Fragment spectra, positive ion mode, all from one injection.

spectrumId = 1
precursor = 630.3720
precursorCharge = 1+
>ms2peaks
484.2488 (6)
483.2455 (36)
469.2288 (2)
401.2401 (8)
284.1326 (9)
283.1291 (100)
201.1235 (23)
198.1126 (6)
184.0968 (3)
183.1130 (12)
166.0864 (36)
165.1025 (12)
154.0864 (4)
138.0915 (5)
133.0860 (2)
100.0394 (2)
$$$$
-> By mass alone: 166.0864 C9H12NO2+, 165.1025 C9H13N2O+, 138.0915 C8H12NO+. Candidate ion formulas, none certain: C29H52N5O10+ (score 0.45, explains 94%). RT 217 s.

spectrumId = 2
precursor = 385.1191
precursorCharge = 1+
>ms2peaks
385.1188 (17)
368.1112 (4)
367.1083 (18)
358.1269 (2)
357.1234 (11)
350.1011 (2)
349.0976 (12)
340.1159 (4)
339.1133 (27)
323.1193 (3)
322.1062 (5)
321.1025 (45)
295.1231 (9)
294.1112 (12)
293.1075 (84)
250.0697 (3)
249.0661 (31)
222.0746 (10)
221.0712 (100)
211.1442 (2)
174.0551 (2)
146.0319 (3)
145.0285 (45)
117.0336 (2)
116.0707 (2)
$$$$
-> Losses from the precursor: H2O to 367.1083, 2 H2O to 349.0976, CH2O2 to 339.1133, CH2O2 + H2O to 321.1025. Candidate ion formulas, none certain: C23H17N2O4+ (score 0.61, explains 79%). Top candidate: [M+H]+ of C23H16N2O4. Under C23H17N2O4+: main product ions: 367.1083 C23H15N2O3+, 357.1234 C22H17N2O3+, 349.0976 C23H13N2O2+, 339.1133 C22H15N2O2+, 321.1025 C22H13N2O+, 295.1231 C21H15N2+, 293.1075 C21H13N2+, 249.0661 C15H9N2O2+, 221.0712 C14H9N2O+, 145.0285 C9H5O2+. RT 217 s.

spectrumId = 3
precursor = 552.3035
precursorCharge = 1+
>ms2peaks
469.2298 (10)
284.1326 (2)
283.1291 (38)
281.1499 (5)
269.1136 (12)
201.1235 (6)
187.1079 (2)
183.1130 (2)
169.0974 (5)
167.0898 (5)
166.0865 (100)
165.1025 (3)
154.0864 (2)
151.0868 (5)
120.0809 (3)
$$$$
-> Ion formula probably C26H42N5O8+. Another ion of the same compound would help confirm this. Estimated probability 0.57. RT 221 s.
Peaks:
- 151.0868 C8H11N2O+
- 166.0865 C9H12NO2+
- 169.0974 C8H13N2O2+
- 201.1235 C9H17N2O3+
- 269.1136 C12H17N2O5+
- 281.1499 C14H21N2O4+
- 283.1291 C13H19N2O5+
- 469.2298 C21H33N4O8+ (loss of C5H9N)

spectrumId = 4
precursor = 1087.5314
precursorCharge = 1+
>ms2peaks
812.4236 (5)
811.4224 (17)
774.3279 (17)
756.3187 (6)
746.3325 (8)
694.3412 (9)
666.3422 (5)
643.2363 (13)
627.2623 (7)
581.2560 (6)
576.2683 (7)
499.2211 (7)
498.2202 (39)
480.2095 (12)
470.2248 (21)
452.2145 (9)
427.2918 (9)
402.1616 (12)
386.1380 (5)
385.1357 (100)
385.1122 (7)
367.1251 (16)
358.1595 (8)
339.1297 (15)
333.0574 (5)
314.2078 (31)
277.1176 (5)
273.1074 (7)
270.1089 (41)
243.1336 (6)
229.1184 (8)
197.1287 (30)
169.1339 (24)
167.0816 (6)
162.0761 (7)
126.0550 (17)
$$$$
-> By mass alone: 169.1339 C9H17N2O+, 167.0816 C8H11N2O2+, 162.0761 C6H12NO4+, 126.0550 C6H8NO2+. RT 224 s.

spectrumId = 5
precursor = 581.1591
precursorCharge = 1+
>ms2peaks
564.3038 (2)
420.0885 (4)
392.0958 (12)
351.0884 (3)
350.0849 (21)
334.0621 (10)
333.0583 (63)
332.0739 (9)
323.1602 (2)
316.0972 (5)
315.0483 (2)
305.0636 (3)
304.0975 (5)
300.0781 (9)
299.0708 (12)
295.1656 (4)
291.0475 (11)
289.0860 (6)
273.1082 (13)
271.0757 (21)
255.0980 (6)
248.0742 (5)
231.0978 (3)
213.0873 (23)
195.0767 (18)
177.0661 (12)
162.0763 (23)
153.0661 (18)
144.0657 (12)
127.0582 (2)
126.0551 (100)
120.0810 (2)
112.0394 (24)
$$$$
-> By mass alone: 162.0763 C6H12NO4+, 153.0661 C7H9N2O2+, 144.0657 C6H10NO3+, 126.0551 C6H8NO2+, 112.0394 C5H6NO2+. Candidate ion formulas, none certain: C29H29N2O9S+ (score 0.31, explains 100%). RT 225 s.

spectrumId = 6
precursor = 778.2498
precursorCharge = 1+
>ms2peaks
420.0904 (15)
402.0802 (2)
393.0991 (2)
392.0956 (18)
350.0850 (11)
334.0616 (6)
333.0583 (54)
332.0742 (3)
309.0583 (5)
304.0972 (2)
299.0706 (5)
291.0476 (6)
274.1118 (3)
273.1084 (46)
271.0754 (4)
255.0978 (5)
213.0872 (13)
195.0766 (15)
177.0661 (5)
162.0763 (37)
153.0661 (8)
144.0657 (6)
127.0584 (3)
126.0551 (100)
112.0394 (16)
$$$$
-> By mass alone: 162.0763 C6H12NO4+, 153.0661 C7H9N2O2+, 144.0657 C6H10NO3+, 126.0551 C6H8NO2+, 112.0394 C5H6NO2+. RT 225 s.

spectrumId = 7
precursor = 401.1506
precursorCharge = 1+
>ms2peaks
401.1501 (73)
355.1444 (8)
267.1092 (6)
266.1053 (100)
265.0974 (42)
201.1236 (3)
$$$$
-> Candidate ion formulas, none certain: C24H21N2O4+ (score 0.34, explains 83%). RT 226 s.

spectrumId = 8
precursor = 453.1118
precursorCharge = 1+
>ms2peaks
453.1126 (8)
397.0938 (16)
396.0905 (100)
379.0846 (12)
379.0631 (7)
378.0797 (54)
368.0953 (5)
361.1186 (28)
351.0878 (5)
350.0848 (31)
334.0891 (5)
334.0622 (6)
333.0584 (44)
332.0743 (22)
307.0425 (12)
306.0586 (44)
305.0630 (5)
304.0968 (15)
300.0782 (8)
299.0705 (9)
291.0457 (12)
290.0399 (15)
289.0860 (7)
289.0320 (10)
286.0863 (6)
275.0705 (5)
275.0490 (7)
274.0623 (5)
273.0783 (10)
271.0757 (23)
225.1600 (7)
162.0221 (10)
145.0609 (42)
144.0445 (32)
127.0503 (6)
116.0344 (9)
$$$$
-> Losses from the precursor: C2H5NO2 to 378.0797. Candidate ion formulas, none certain: C23H21N2O6S+ (score 0.70, explains 89%). Top candidate: [M+H]+ of C23H20N2O6S. Under C23H21N2O6S+: main product ions: 396.0905 C21H18NO5S+, 379.0631 C21H15O5S+, 378.0797 C21H16NO4S+, 368.0953 C20H18NO4S+, 361.1186 C21H17N2O4+, 350.0848 C20H16NO3S+, 334.0891 C20H16NO2S+, 333.0584 C20H13O3S+, 332.0743 C20H14NO2S+, 307.0425 C18H11O3S+, 306.0586 C18H12NO2S+, 305.0630 C19H13O2S+, 304.0968 C19H14NO3+, 286.0863 C19H12NO2+, 162.0221 C5H8NO3S+, 145.0609 C5H9N2O3+, 144.0445 C9H6NO+, 127.0503 C5H7N2O2+, 116.0344 C4H6NO3+. RT 226 s.

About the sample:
Organism: Streptomyces sp.
Mass spectrometer: Q Exactive
Material: culture extract
Time: 14 days
Method: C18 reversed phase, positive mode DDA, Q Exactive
Extract: methanol
Medium: ISP-2 agar
Project: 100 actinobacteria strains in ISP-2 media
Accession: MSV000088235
